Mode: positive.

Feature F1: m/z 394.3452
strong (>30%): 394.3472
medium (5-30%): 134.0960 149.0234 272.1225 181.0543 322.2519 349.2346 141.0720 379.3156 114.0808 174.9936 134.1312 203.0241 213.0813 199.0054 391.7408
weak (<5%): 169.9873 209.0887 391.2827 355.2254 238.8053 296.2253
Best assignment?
Tentative composition C28H44N+. This scan alone may not settle the call. Retention time: 1131 s.

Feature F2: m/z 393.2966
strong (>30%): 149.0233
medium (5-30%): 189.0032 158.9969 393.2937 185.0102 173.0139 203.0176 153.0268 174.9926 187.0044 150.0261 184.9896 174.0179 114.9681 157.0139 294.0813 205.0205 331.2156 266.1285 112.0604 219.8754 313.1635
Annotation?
Tentative composition C22H42NaO4+. This scan alone may not settle the call. Retention time: 424 s.

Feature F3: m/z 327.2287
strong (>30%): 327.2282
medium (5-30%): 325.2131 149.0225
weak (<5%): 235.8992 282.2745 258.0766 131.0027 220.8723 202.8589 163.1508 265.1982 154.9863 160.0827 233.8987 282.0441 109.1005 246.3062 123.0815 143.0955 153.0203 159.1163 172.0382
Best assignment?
Tentative composition C20H32NaO2+. Another ion of the same compound would help confirm this. Retention time: 156 s.

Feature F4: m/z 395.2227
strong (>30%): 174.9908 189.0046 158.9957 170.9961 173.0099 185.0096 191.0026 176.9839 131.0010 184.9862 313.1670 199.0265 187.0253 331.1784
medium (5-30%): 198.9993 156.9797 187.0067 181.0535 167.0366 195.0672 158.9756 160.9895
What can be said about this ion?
Reads as metal adduct ion. This scan alone may not settle the call. Retention time: 189 s.

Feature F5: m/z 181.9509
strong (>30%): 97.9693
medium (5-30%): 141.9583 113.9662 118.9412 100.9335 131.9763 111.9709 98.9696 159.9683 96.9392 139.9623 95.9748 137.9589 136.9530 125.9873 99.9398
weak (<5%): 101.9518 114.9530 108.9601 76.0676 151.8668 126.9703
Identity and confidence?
Reads as inorganic or metal-containing ion. Retention time: 970 s.

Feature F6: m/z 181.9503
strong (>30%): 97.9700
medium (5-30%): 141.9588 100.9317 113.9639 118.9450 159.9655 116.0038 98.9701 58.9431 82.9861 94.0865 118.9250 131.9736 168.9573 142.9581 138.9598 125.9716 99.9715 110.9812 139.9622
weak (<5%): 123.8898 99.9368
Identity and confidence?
Reads as inorganic or metal-containing ion. Retention time: 477 s.

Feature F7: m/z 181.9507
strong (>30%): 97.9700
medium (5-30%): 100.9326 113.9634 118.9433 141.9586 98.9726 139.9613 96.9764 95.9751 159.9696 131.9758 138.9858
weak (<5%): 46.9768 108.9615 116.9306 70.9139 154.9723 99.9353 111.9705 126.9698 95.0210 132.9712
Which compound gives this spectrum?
Reads as inorganic or metal-containing ion. Retention time: 966 s.

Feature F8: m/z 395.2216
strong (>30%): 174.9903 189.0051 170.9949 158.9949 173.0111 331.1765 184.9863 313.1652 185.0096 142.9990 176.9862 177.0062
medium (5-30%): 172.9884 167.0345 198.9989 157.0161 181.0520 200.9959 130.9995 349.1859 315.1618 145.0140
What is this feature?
Reads as metal adduct ion. This scan alone may not settle the call. Retention time: 909 s.

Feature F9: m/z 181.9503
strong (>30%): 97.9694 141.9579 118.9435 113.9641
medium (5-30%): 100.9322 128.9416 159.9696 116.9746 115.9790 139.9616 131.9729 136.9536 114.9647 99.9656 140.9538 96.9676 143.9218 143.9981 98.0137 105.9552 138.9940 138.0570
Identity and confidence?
Reads as inorganic or metal-containing ion. Retention time: 965 s.

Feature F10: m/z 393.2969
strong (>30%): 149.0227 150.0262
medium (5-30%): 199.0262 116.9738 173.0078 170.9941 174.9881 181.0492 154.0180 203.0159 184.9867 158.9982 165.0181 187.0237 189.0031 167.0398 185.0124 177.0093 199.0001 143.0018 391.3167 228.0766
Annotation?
Formula: undetermined. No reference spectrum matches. Retention time: 186 s.

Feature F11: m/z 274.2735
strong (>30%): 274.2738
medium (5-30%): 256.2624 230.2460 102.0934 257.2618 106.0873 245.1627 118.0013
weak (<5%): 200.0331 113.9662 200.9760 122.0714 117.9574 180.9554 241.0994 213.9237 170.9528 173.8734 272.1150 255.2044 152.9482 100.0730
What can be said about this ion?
Tentative composition C16H36NO2+. Retention time: 838 s.

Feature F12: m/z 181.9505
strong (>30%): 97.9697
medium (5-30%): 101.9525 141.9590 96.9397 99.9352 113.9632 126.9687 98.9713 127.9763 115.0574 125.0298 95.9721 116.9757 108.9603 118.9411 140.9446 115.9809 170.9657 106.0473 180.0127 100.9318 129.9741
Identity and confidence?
Reads as inorganic or metal-containing ion. This scan alone may not settle the call. Retention time: 951 s.

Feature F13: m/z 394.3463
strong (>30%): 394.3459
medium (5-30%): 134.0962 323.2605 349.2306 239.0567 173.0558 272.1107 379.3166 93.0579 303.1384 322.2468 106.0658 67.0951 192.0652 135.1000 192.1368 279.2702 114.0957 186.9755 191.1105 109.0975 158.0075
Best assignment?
Tentative composition C28H44N+. This scan alone may not settle the call. Retention time: 413 s.

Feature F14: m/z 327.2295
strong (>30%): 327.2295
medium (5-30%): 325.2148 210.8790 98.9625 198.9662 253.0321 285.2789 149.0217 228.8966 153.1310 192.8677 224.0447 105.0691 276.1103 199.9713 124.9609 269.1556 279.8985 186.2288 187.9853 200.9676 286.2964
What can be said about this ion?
Tentative composition C20H32NaO2+. Another ion of the same compound would help confirm this. Retention time: 875 s.

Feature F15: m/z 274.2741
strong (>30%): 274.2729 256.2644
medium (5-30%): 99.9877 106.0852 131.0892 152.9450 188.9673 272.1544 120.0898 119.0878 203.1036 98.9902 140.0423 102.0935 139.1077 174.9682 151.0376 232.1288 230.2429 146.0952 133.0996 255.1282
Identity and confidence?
Tentative composition C16H36NO2+. Retention time: 1076 s.

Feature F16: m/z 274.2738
strong (>30%): 274.2735 [precursor]
medium (5-30%): 256.2620 [C16H34NO+] 102.0945 106.0869 [C4H12NO2+] 212.2363 [C14H30N+]
weak (<5%): 257.2658 152.9473 230.2489 [C14H32NO+] 92.0616 140.9989 181.0811 107.0938 198.2226 [C13H28N+] 136.1137 170.1895 [C11H24N+] 186.9347 106.8533 139.9952 207.9794 186.8722 184.8614 189.0906
Which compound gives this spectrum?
Tentative composition C16H36NO2+. Retention time: 597 s.
Structure candidates, most likely first: Palmitic acid, CCCCCCCCCCCCCCCC(=O)O as [M+NH4]+ 13% | Lauryldiethanolamine, CCCCCCCCCCCCN(CCO)CCO as [M+H]+ 7% | none of these 80%

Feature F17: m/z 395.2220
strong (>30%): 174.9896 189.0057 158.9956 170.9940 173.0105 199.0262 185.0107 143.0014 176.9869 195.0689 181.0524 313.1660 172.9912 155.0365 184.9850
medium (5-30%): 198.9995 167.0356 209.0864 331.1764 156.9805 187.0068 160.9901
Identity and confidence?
Reads as metal adduct ion. This scan alone may not settle the call. Retention time: 430 s.

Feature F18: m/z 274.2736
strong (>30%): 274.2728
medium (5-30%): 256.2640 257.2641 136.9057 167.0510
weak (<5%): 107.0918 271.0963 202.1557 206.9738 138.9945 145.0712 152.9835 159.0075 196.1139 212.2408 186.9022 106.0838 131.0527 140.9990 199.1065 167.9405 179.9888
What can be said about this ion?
Tentative composition C16H36NO2+. Retention time: 116 s.

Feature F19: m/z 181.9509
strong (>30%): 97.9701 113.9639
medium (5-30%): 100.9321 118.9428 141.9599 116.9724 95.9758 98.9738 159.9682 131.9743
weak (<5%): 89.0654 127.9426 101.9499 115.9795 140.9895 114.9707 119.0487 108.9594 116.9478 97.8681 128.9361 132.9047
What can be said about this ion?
Reads as inorganic or metal-containing ion. Retention time: 246 s.

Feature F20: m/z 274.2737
strong (>30%): 274.2734 [precursor]
medium (5-30%): 256.2649 [C16H34NO+] 106.0874 [C4H12NO2+]
weak (<5%): 257.2664 102.0919 [C5H12NO+] 99.9865 254.2430 142.9837 174.9075 145.1429 194.9935 212.2374 [C14H30N+] 188.9676 230.2472 [C14H32NO+] 103.0952 107.0889 99.9099 135.8772 209.9533 216.8876 198.2212 [C13H28N+] 140.9965
What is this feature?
Tentative composition C16H36NO2+. Retention time: 356 s.
Structure candidates, most likely first: Palmitic acid, CCCCCCCCCCCCCCCC(=O)O as [M+NH4]+ 17% | Lauryldiethanolamine, CCCCCCCCCCCCN(CCO)CCO as [M+H]+ 8% | none of these 75%

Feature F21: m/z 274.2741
strong (>30%): 274.2738 [precursor]
medium (5-30%): 256.2621 [C16H34NO+] 257.2654
weak (<5%): 106.0860 [C4H12NO2+] 230.2490 [C14H32NO+] 152.9455 102.0936 159.0061 212.2386 [C14H30N+] 259.9386 139.9977 160.0229 149.0896 239.9342 226.2549 [C15H32N+] 231.2614 186.2072 272.2823 137.0662 188.9759 119.0879 213.9470
What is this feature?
Likely formula C16H35NO2 ([M+H]+, ion C16H36NO2+). Retention time: 117 s.

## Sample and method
Organism: Homo sapiens
Acquired on: maXis
Study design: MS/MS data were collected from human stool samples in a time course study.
Material: stool
Method: maXis instrument, MS/MS
Dataset: Human Stool Study from Human Stool
